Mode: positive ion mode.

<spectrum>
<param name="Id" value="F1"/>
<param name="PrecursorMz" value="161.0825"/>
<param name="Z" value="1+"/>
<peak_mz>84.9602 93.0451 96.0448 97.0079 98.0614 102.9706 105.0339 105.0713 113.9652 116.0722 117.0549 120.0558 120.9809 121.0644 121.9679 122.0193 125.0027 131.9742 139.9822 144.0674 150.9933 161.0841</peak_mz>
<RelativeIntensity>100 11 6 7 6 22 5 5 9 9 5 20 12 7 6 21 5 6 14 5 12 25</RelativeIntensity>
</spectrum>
Ion formula probably C8H9N4+. This scan alone may not settle the call. Much of the strong signal is not assigned to this ion. Elutes at 0.1 min.

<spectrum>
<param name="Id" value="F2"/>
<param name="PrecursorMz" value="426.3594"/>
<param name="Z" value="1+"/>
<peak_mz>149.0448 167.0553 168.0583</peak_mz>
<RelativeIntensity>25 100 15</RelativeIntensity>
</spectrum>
Likely siloxane background ion. Confidence 0.95. Elutes at 0.1 min.

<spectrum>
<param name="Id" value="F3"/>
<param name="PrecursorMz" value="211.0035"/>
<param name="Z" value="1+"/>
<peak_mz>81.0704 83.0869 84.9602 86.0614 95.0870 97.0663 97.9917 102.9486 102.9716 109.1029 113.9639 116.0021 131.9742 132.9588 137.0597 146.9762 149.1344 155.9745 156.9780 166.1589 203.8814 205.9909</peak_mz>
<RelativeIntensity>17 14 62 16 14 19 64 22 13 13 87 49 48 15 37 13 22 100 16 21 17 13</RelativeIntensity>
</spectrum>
Ranked ion formulas (unconfirmed): C6H9Cl2N2O2+ (score 0.12, explains 46%). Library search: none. Elutes at 0.1 min.

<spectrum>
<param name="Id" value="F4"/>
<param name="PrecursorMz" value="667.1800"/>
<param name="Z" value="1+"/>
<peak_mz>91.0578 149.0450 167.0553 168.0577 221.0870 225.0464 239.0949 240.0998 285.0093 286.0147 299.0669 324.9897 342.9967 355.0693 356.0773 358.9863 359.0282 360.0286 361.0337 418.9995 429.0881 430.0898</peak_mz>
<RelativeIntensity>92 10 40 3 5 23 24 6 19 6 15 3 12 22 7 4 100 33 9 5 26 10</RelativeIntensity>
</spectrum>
Likely siloxane background ion. Confidence 0.95. Elutes at 0.1 min.

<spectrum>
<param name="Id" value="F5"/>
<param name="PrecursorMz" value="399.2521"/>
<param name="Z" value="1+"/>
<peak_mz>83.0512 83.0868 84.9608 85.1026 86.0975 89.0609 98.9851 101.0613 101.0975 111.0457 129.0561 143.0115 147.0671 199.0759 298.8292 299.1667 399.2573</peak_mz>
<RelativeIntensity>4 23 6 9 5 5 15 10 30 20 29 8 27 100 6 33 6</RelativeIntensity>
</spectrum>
Composition C18H40O7P+; not identified further. This scan alone may not settle the call. Elutes at 0.1 min.

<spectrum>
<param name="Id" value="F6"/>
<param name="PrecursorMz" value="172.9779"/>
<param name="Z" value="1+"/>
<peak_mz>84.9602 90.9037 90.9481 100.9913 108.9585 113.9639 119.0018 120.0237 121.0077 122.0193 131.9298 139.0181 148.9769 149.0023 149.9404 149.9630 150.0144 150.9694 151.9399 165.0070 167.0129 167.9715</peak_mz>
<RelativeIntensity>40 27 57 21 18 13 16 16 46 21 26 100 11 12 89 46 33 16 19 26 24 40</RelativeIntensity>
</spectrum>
Likely inorganic or metal-containing ion. This scan alone may not settle the call. Confidence 0.78. Elutes at 0.1 min.

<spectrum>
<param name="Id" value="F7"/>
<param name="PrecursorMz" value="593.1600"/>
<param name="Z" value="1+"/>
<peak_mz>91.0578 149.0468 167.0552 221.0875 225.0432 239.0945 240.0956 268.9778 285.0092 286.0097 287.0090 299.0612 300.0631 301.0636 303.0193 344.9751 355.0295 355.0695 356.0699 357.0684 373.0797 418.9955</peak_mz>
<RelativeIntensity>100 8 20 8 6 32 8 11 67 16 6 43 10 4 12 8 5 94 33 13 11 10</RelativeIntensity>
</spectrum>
Likely siloxane background ion. Confidence 0.95. Elutes at 0.1 min.

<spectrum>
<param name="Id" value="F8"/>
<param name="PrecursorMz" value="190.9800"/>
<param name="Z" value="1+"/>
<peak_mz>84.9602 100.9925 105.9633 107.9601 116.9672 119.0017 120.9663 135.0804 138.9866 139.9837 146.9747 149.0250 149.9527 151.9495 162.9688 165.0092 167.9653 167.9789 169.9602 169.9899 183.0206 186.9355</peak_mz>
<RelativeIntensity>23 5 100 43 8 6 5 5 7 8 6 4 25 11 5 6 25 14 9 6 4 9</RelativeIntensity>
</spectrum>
Likely inorganic or metal-containing ion. Confidence 0.80. Elutes at 0.1 min.

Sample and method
Species named by the depositors: Homo sapiens
Mass spectrometer: Q Exactive
Study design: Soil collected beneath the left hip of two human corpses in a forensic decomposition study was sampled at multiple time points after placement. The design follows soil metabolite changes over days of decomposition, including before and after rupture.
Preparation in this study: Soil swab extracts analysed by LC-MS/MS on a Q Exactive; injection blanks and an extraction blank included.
Run details: setting: pine forest; material: soil beneath corpse left hip; time: 2 days since placement; health: pre rupture; treatment: corpse decomposition
Title: Soil from Forensics Body Decomposition Project
